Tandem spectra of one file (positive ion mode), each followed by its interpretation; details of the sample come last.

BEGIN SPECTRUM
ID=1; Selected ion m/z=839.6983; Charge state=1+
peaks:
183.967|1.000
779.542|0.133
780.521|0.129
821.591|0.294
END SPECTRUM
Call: Best ion formula, uncertain: C49H96N2O6P+. A better scan would help confirm this. Observed at 1403 s.

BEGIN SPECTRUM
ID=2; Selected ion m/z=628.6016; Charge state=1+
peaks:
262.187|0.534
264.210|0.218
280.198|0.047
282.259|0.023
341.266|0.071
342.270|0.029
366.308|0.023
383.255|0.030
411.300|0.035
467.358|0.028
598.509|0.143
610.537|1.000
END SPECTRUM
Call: Composition C42H78NO2+; not identified further. A better scan would help confirm this. Some main peaks are unassigned, so the spectrum may be mixed. Observed at 1419 s.

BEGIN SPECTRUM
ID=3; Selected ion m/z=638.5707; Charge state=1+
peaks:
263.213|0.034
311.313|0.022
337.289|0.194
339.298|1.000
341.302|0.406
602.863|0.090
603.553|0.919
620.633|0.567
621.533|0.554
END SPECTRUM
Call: Composition C39H76NO5+; not identified further. A better scan would help confirm this. Observed at 1410 s.

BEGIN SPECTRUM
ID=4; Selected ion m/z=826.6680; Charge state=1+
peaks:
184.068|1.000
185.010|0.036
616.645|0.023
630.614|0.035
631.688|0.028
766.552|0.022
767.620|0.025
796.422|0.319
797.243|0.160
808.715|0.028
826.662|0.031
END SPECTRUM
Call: Best ion formula, uncertain: C48H93NO7P+. Some main peaks are unassigned, so the spectrum may be mixed. Observed at 1390 s.

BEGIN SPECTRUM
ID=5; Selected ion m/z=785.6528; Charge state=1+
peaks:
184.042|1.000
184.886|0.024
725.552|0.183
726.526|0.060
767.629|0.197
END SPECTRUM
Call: Best ion formula, uncertain: C45H90N2O6P+. Observed at 1355 s.

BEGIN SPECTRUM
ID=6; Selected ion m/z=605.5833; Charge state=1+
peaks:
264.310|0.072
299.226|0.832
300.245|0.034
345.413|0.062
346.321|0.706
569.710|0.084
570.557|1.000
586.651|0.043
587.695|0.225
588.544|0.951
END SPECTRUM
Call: Likely inorganic or metal-containing ion. A better scan would help confirm this. Observed at 1367 s.

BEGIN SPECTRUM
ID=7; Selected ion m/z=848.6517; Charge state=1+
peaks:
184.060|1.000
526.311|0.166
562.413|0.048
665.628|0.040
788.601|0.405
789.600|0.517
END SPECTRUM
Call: Best ion formula, uncertain: C50H91NO7P+. A better scan would help confirm this. Observed at 1369 s.

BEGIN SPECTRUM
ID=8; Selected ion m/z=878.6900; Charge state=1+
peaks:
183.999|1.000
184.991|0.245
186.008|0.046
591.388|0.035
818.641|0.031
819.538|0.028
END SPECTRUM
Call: Best ion formula, uncertain: C52H95NO7P+. What was isolated is the M+2 isotope of that ion. Observed at 1388 s.

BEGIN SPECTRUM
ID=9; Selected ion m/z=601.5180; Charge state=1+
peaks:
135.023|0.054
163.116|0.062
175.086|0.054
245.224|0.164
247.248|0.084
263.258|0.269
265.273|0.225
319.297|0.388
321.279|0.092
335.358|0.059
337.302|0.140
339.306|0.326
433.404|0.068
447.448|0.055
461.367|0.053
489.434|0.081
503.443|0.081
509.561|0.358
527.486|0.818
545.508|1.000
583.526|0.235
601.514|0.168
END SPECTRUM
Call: Best ion formula, uncertain: C39H69O4+. A better scan would help confirm this. Some main peaks are unassigned, so the spectrum may be mixed. Observed at 1347 s.

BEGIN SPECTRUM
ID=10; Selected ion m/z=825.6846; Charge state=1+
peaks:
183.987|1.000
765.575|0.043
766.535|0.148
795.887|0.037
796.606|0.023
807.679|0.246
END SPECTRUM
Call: Best ion formula, uncertain: C48H94N2O6P+. A better scan would help confirm this. Observed at 1369 s.

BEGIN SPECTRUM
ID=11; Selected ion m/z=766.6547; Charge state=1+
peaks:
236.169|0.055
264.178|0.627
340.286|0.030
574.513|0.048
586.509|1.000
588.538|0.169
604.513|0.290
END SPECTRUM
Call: Composition C46H88NO7+; not identified further. A better scan would help confirm this. Observed at 1414 s.

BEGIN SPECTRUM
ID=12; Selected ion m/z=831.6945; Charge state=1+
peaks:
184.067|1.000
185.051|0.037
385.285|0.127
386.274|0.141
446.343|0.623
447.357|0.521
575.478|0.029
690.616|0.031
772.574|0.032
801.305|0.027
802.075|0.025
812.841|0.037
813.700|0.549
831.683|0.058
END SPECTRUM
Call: Best ion formula, uncertain: C47H96N2O7P+. A better scan would help confirm this. Some main peaks are unassigned, so the spectrum may be mixed. Observed at 1365 s.

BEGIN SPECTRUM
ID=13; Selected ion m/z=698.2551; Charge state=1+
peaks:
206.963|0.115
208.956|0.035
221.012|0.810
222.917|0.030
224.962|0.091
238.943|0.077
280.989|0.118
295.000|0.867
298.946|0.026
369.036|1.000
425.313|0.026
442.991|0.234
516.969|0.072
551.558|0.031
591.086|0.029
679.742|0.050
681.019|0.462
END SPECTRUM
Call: Likely siloxane background ion. A better scan would help confirm this. Observed at 1387 s.

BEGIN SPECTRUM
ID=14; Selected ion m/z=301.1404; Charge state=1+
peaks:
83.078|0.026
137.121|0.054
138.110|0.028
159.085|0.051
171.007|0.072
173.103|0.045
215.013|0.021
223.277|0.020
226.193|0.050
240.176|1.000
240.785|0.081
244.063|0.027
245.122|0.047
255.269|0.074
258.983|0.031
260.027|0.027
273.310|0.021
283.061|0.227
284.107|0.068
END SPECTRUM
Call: Composition C16H22NaO4+; not identified further. This ion alone may not settle the call. Some main peaks are unassigned, so the spectrum may be mixed. Observed at 1374 s.

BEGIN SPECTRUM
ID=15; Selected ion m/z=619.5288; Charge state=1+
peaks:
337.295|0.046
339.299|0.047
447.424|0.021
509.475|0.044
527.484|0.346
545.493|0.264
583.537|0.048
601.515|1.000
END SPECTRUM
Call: Composition C39H71O5+; not identified further. A better scan would help confirm this. Observed at 1349 s.

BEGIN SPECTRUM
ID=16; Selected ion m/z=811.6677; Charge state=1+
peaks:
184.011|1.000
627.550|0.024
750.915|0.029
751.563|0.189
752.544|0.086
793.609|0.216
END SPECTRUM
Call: Composition C47H92N2O6P+; not identified further. A better scan would help confirm this. Observed at 1357 s.

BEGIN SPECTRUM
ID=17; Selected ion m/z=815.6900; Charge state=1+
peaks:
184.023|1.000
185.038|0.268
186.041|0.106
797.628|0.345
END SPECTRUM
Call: Best ion formula, uncertain: C47H94N2O6P+. What was isolated is the M+2 isotope of that ion. Observed at 1398 s.

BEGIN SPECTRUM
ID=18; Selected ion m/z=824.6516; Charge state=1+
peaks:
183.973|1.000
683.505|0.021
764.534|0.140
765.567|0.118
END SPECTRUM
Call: Best ion formula, uncertain: C48H91NO7P+. A better scan would help confirm this. Some main peaks are unassigned, so the spectrum may be mixed. Observed at 1381 s.

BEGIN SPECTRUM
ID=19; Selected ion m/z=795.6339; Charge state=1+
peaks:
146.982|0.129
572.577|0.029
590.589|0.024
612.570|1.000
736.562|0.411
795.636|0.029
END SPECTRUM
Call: Likely formula C44H89N2O6P ([M+Na]+, ion C44H89N2NaO6P+). Class: Sphingolipids. Observed at 1367 s.
Fragment ions: m/z 146.982 C2H5NaO4P+ | m/z 612.570 C39H75NNaO2+ | m/z 736.562 C41H80NNaO6P+ (C3H9N lost) | m/z 795.636 precursor

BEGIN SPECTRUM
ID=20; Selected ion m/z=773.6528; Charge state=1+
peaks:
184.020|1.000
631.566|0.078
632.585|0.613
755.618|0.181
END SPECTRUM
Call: Best ion formula, uncertain: C44H90N2O6P+. Some main peaks are unassigned, so the spectrum may be mixed. Observed at 1354 s.

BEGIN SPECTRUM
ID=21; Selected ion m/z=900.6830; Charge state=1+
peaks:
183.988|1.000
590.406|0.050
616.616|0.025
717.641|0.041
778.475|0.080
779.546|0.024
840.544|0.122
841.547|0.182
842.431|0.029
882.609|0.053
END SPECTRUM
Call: Best ion formula, uncertain: C54H95NO7P+. A better scan would help confirm this. Observed at 1370 s.

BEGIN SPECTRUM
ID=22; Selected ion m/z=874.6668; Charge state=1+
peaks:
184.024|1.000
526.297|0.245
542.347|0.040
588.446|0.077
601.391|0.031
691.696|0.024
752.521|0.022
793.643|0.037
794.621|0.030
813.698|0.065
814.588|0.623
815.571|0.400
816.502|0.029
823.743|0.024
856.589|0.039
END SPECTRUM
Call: Best ion formula, uncertain: C52H93NO7P+. A better scan would help confirm this. Observed at 1376 s.

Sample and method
Organism: Homo sapiens
MS platform: LTQ Velos ETD
Method: LC-MS/MS lipidomics, positive mode
Clinical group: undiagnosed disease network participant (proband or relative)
Material: blood plasma
Dataset: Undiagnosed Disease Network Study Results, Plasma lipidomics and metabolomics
